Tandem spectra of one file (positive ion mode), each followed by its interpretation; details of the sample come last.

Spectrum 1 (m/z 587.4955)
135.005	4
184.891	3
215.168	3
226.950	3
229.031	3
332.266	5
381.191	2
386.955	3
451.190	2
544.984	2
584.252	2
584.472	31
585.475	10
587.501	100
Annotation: Tentative composition C36H68NaO4+. Another ion of the same compound would help confirm this. Observed at 9.7 min.

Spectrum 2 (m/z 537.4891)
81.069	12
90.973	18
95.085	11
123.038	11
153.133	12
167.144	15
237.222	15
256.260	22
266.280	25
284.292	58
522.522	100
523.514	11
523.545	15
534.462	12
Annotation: Tentative composition C34H65O4+. A better scan would help confirm this. Some main peaks are unassigned, so the spectrum may be mixed. Observed at 10.0 min.

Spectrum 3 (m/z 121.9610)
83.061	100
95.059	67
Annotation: Reads as inorganic or metal-containing ion. A better scan would help confirm this. Observed at 9.9 min.

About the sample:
Species: Homo sapiens
Acquired on: impact
Time: day 0
Clinical group: healthy
Material: feces
Extract: ethanol-water (9:1)
Method: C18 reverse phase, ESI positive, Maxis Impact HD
Dataset: Malawi Legume Study
MassIVE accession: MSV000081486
